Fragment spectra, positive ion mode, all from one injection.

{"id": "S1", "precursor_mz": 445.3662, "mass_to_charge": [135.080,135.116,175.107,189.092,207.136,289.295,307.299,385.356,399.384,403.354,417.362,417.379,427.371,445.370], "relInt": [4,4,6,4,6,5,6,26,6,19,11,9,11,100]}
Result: Ion formula C29H49O3+; adduct and structure open. This scan alone may not settle the call. It comes off at 5.2 min.

{"id": "S2", "precursor_mz": 902.7461, "mass_to_charge": [277.219,573.485,587.467,589.486,591.500,605.480,611.470,613.484,629.480,743.581,745.590,849.700,867.714,885.723], "relInt": [10,19,12,35,24,9,15,20,43,19,10,16,83,100], "label": ["","C37H65O4+","C37H63O5+","C37H65O5+","C37H67O5+","C37H65O6+","","C39H65O5+","C39H65O6+","C46H79O7+ loss of C9H21NO","C45H79NO7+•","C55H93O6+ loss of 2 H2O + NH3","C55H95O7+ loss of H2O + NH3","C55H97O8+ loss of NH3"]}
Result: Best ion formula, uncertain: C55H100NO8+. It comes off at 8.1 min.

{"id": "S3", "precursor_mz": 914.8506, "mass_to_charge": [296.331,547.471,573.487,575.501,577.515,601.519,603.535,615.532,617.559,629.553,631.567,657.579,897.836,914.837], "relInt": [2,3,11,11,2,63,6,3,3,34,9,9,2,100], "label": ["","C35H63O4+","C37H65O4+","C37H67O4+","","C39H69O4+","C39H71O4+","C40H71O4+","","C41H73O4+","C41H75O4+","C43H77O4+","",""]}
Result: Best ion formula, uncertain: C59H112NO5+. It comes off at 11.1 min.

{"id": "S4", "precursor_mz": 944.8641, "mass_to_charge": [88.114,574.493,577.507,643.589,644.601,645.603,646.618,647.620,670.616,671.618,672.635,673.643,927.869,944.866], "relInt": [7,2,4,4,6,16,7,11,4,7,6,7,11,100], "label": ["","C37H66O4+•","C36H67NO4+•","C39H79O6+","C42H78NO3+","C39H81O6+","C42H80NO3+","","C44H80NO3+","C41H83O6+","C44H82NO3+","C44H83NO3+•","C60H113NO5+•","C60H114NO6+ (precursor)"]}
Result: Best ion formula, uncertain: C60H114NO6+. It comes off at 11.2 min.

{"id": "S5", "precursor_mz": 638.3382, "mass_to_charge": [215.143,223.052,271.206,279.115,335.178,397.061,453.124,509.185,565.249,621.310,638.337], "relInt": [3,7,6,8,10,3,13,38,33,100,16], "label": ["","C11H12O3P+","C19H27O+","C15H20O3P+","","","C21H27O7P2+ loss of C12H27N","C25H35O7P2+ loss of C8H19N","C29H43O7P2+ loss of C4H11N","C33H51O7P2+ loss of NH3","C33H54NO7P2+ (precursor)"]}
Result: Best ion formula, uncertain: C33H54NO7P2+. It comes off at 4.6 min.
Ranked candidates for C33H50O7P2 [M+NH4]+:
  CC(C)(C)c1ccc(OP2OCC3(CO2)COP(=O)(Oc2ccc(C(C)(C)C)cc2C(C)(C)C)OC3)c(C(C)(C)C)c1: 0.38
  other: 0.62

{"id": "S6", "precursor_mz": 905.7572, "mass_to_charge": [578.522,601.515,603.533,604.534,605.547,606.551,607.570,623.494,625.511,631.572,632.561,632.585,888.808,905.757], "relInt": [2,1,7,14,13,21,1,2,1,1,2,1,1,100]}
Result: Best ion formula, uncertain: C59H101O6+. Another ion of the same compound would help confirm this. It comes off at 11.9 min.

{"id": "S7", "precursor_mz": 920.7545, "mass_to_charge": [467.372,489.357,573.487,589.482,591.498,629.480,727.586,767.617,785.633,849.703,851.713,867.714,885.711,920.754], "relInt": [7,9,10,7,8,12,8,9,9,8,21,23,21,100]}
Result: Best ion formula, uncertain: C55H102NO9+. This scan alone may not settle the call. It comes off at 7.6 min.

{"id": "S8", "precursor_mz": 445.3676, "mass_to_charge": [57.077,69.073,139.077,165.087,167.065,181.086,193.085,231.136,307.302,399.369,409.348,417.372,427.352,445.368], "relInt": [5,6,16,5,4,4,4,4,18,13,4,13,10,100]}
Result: Ion formula C29H49O3+; adduct and structure open. This scan alone may not settle the call. It comes off at 11.4 min.

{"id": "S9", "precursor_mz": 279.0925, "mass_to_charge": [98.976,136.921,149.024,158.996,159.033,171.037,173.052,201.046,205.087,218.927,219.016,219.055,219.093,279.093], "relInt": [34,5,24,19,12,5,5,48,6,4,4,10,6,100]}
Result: [M+H]+ of C18H15OP: Triphenylphosphine oxide, O=P(c1ccccc1)(c1ccccc1)c1ccccc1, or an isomer much like it. It comes off at 17.9 min.

{"id": "S10", "precursor_mz": 810.6611, "mass_to_charge": [465.393,495.445,519.436,523.473,525.398,537.450,551.505,565.482,577.518,587.502,593.511,623.504,793.632,793.686], "relInt": [39,15,8,53,6,100,23,44,7,19,8,13,8,9], "label": ["C29H53O4+","","","C33H63O4+","C34H53O4+","C33H61O5+","C35H67O4+","C35H65O5+","C37H69O4+","C38H67O4+","C37H69O5+","C41H67O4+ loss of C10H21NO2","C51H85O6+ loss of NH3",""]}
Result: Best ion formula, uncertain: C51H88NO6+. It comes off at 9.1 min.

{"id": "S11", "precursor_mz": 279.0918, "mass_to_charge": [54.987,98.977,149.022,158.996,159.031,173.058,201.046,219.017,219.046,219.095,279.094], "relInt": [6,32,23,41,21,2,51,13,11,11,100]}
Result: Likely Triphenylphosphine oxide, O=P(c1ccccc1)(c1ccccc1)c1ccccc1 or a close isomer (C18H15OP, [M+H]+). It comes off at 3.8 min.

{"id": "S12", "precursor_mz": 429.3705, "mass_to_charge": [88.118,95.088,165.092,429.370], "relInt": [5,8,100,46], "label": ["","","C10H13O2+","C29H49O2+ (precursor)"]}
Result: Best ion formula, uncertain: C29H49O2+. This scan alone may not settle the call. It comes off at 4.9 min.

{"id": "S13", "precursor_mz": 313.1428, "mass_to_charge": [65.040,91.056,93.036,121.028,128.958,149.023,205.085,252.919,271.167,313.139], "relInt": [5,66,4,13,3,100,36,4,4,48], "label": ["C5H5+","","","C7H5O2+ loss of C12H16O2","","C8H5O3+ loss of C11H16O","","","",""]}
Result: Likely Benzyl butyl phthalate, CCCCOC(=O)c1ccccc1C(=O)OCc1ccccc1 or a close isomer (C19H20O4, [M+H]+). Likely class: Benzene and substituted derivatives. This scan alone may not settle the call. It comes off at 17.9 min.
Ranked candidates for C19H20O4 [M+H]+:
  Benzyl butyl phthalate, CCCCOC(=O)c1ccccc1C(=O)OCc1ccccc1: 0.75
  other: 0.25

{"id": "S14", "precursor_mz": 834.7180, "mass_to_charge": [517.428,519.445,521.456,535.416,543.443,545.455,547.475,563.465,571.475,573.490,599.503,781.673,799.681,834.715], "relInt": [9,13,22,9,7,18,22,12,9,12,12,10,100,77], "label": ["C33H57O4+","C33H59O4+","C33H61O4+","","","C35H61O4+","C35H63O4+","C35H63O5+","","C37H65O4+","","C51H89O5+ loss of 2 H2O + NH3","C51H91O6+ loss of H2O + NH3","C51H96NO7+ (precursor)"]}
Result: Best ion formula, uncertain: C51H96NO7+. It comes off at 8.5 min.

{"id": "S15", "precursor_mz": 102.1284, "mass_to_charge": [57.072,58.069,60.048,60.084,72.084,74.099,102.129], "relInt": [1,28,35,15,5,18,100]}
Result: Best ion formula, uncertain: C6H16N+. May be an in-source fragment. It comes off at 11.5 min.

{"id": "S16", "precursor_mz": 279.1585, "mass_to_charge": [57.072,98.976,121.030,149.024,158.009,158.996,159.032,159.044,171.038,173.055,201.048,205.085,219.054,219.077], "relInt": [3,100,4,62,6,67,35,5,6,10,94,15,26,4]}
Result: Best ion formula, uncertain: C16H23O4+. May be an in-source fragment. Much of the strong signal is not assigned to this ion. It comes off at 5.0 min.

{"id": "S17", "precursor_mz": 724.5278, "mass_to_charge": [203.180,266.285,269.228,279.269,361.275,364.262,438.300,484.283,583.510,706.518,724.528], "relInt": [4,5,4,4,87,56,2,9,31,5,100], "label": ["C15H23+","C18H36N+","C20H29+","C19H35O+","C23H37O3+","","","C25H43NO6P+","C39H67O3+ loss of C2H8NO4P","C41H73NO6P+ loss of H2O","C41H75NO7P+ (precursor)"]}
Result: A weak lead: PE O-36:5, C41H74NO7P, [M+H]+. It comes off at 6.6 min.

{"id": "S18", "precursor_mz": 817.5468, "mass_to_charge": [163.110,219.172,470.222,576.258,576.286,632.333,688.399,697.501,697.537,743.495,744.451,744.474,800.515,817.547], "relInt": [5,24,5,10,4,27,64,8,4,5,13,6,14,100], "label": ["","C10H23N2O3+","","","","C36H46N3O7+ loss of C12H27N","C40H54N3O7+ loss of C8H19N","C43H69O7+ loss of C5H4N4","","","","","","C48H73N4O7+ (precursor)"]}
Result: Best ion formula, uncertain: C48H73N4O7+. This scan alone may not settle the call. It comes off at 5.0 min.

{"id": "S19", "precursor_mz": 970.9081, "mass_to_charge": [88.114,350.380,352.398,575.513,601.517,603.536,605.573,629.563,673.662,685.606,687.622,953.858,953.911,970.898], "relInt": [8,2,2,3,67,25,2,4,2,5,6,2,2,100], "label": ["","","","","C39H69O4+","C39H71O4+","","","","","","","",""]}
Result: Best ion formula, uncertain: C63H120NO5+. It comes off at 11.7 min.

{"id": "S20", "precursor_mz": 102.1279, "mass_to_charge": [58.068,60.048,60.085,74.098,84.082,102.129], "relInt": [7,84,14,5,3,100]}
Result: Best ion formula, uncertain: C6H16N+. It comes off at 3.4 min.

{"id": "S21", "precursor_mz": 782.6515, "mass_to_charge": [227.128,390.310,391.313,392.296,393.297,481.358,483.370,491.375,509.384,577.520,641.587,747.613,765.625,782.647], "relInt": [14,5,3,2,2,2,28,15,51,30,9,41,4,100], "label": ["C12H19O4+","","","C27H38NO+","","","C28H51O6+","","C30H53O6+","C37H69O4+","C43H77O3+ loss of C3H11NO5","C46H83O7+ loss of H2O + NH3","C46H85O8+ loss of NH3","C46H88NO8+ (precursor)"]}
Result: Best ion formula, uncertain: C46H88NO8+. It comes off at 7.6 min.

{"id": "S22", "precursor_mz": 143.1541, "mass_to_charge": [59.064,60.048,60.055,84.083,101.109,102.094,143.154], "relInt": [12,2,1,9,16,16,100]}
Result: Best ion formula, uncertain: C8H19N2+. This scan alone may not settle the call. It comes off at 5.3 min.

{"id": "S23", "precursor_mz": 796.6653, "mass_to_charge": [211.135,241.144,262.253,497.388,505.394,509.388,523.399,551.506,577.518,616.614,761.636,778.657,779.640,796.661], "relInt": [4,5,4,10,10,6,32,7,13,6,19,11,7,100], "label": ["C15H17N+•","C13H21O4+","C18H32N+","C29H53O6+","","C30H53O6+","C31H55O6+","C35H67O4+","C37H69O4+","","C47H85O7+ loss of H2O + NH3","C47H88NO7+ loss of H2O","C47H87O8+ loss of NH3","C47H90NO8+ (precursor)"]}
Result: A weak lead: HexCer 41:2;O2, C47H89NO8, [M+H]+. It comes off at 7.7 min.

{"id": "S24", "precursor_mz": 904.7622, "mass_to_charge": [277.218,573.491,575.503,587.453,589.482,590.484,591.501,603.532,613.486,615.500,631.494,851.709,869.720,887.723], "relInt": [6,11,13,6,22,3,14,5,35,4,3,10,100,19], "label": ["C18H29O2+","C37H65O4+","C37H67O4+","C33H63O8+","C37H65O5+","","C37H67O5+","C39H71O4+","","C39H67O5+","","C55H95O6+ loss of 2 H2O + NH3","C55H97O7+ loss of H2O + NH3",""]}
Result: Best ion formula, uncertain: C55H102NO8+. It comes off at 8.1 min.

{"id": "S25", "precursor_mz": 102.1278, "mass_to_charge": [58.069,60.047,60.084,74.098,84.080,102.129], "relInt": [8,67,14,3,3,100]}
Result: Best ion formula, uncertain: C6H16N+. It comes off at 5.0 min.

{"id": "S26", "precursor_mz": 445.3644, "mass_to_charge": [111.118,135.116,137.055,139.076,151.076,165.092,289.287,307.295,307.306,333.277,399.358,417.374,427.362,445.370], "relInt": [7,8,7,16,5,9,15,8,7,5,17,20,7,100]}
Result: Best ion formula, uncertain: C29H49O3+. This scan alone may not settle the call. It comes off at 11.1 min.

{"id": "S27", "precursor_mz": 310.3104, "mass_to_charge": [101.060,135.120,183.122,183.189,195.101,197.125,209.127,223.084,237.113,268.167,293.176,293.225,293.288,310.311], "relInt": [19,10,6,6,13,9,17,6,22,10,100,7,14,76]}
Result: Best ion formula, uncertain: C20H40NO+. It comes off at 3.6 min.

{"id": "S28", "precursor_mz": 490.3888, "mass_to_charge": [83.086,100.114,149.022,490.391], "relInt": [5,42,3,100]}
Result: Best ion formula, uncertain: C30H52NO4+. This scan alone may not settle the call. It comes off at 4.1 min.

{"id": "S29", "precursor_mz": 754.6553, "mass_to_charge": [313.276,339.290,455.375,463.382,465.401,481.388,493.433,549.490,551.497,577.518,579.529,719.619,737.621,754.654], "relInt": [10,9,18,10,8,45,7,18,7,42,7,47,36,100], "label": ["C19H37O3+","C21H39O3+","C27H51O5+","","","C29H53O5+","","C35H65O4+","","C37H69O4+ loss of C8H19NO3","","C45H83O6+ loss of H2O + NH3","","C45H88NO7+ (precursor)"]}
Result: Best ion formula, uncertain: C45H88NO7+. It comes off at 8.1 min.

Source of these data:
Method: positive ion mode
Run type: pooled QC
Data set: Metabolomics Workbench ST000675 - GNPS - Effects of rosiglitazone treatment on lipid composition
